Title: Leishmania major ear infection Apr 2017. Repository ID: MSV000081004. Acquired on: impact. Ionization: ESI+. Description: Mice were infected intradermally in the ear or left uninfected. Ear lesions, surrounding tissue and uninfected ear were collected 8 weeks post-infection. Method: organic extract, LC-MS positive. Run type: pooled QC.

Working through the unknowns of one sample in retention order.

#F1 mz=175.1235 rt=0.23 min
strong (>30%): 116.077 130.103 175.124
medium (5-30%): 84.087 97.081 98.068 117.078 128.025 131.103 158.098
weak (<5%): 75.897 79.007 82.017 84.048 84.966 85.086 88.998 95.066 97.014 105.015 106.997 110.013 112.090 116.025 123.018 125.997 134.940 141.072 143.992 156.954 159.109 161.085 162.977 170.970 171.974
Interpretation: Mass differences fit NH3 to 158.098, CH3NO to 130.103.

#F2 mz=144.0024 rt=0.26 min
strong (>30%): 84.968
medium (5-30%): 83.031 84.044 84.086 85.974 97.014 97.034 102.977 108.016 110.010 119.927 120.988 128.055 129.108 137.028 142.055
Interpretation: Likely inorganic or metal-containing ion. A better scan would help confirm this.

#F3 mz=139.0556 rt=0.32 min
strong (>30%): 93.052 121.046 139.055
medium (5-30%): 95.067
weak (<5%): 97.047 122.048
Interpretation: Mass differences fit H2O to 121.046, CO2 to 95.067, CH2O2 to 93.052.

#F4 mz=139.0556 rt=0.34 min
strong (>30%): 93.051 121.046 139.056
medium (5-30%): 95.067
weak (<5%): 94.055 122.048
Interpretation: Mass differences fit H2O to 121.046, CO2 to 95.067, CH2O2 to 93.051.

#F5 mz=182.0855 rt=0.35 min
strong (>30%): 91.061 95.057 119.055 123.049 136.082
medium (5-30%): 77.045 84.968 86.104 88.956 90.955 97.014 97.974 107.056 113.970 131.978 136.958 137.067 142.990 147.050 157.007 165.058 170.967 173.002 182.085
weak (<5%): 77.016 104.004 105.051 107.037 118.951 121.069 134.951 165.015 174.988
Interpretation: Mass differences fit H2O + NH3 to 147.050, CH2O2 to 136.082.

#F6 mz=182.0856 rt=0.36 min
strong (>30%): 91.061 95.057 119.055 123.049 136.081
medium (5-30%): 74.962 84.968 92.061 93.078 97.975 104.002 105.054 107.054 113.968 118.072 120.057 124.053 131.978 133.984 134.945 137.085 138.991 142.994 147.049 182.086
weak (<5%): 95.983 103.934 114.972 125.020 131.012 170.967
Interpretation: Mass differences fit H2O + NH3 to 147.049, CH2O2 to 136.081.

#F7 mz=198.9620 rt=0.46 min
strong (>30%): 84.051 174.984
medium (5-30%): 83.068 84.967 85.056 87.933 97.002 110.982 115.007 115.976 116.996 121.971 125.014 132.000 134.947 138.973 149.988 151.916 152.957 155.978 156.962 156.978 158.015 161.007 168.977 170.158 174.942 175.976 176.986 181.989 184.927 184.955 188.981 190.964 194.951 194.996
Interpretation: Mass differences fit CH2O2 to 152.957, CH2O2 + H2O to 134.947.

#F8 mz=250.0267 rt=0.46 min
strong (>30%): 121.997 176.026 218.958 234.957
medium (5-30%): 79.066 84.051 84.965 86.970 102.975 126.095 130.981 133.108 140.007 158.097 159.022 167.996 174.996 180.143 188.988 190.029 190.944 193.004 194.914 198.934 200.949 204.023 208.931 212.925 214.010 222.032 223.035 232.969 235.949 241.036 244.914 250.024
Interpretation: Mass differences fit CO to 222.032, CH2O2 to 204.023, C2H2O3 to 176.026, C2H5NO2 to 174.996.

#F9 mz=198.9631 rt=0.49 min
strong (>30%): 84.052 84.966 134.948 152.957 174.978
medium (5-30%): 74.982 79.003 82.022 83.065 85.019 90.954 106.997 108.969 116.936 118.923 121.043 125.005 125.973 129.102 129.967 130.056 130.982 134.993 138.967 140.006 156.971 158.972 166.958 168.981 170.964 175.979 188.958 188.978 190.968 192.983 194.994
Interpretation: Mass differences fit CH2O2 + H2O to 134.948.

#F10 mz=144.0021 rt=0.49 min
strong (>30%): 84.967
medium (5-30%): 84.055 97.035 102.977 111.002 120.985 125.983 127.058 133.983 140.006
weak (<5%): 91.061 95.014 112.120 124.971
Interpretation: Likely inorganic or metal-containing ion.

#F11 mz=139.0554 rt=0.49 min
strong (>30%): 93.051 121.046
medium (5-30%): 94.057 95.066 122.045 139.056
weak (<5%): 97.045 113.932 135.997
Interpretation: Mass differences fit H2O to 121.046, CO2 to 95.066, CH2O2 to 93.051.

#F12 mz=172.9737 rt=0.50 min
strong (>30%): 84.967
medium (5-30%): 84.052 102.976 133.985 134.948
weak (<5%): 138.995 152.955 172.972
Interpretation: Likely inorganic or metal-containing ion.

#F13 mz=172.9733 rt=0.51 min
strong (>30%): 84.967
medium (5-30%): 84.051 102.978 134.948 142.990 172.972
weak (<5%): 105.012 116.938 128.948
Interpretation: Likely inorganic or metal-containing ion.

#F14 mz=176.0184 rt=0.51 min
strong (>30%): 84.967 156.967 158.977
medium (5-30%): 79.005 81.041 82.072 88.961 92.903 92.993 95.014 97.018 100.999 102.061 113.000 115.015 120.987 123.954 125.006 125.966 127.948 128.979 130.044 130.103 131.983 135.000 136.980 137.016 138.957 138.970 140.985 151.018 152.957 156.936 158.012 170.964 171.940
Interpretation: Unassigned.

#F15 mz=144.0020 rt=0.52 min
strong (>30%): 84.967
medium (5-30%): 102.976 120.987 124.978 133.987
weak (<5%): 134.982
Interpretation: Likely inorganic or metal-containing ion.

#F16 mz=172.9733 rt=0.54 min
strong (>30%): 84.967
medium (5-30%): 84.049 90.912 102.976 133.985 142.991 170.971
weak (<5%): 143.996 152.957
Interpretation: Likely inorganic or metal-containing ion.
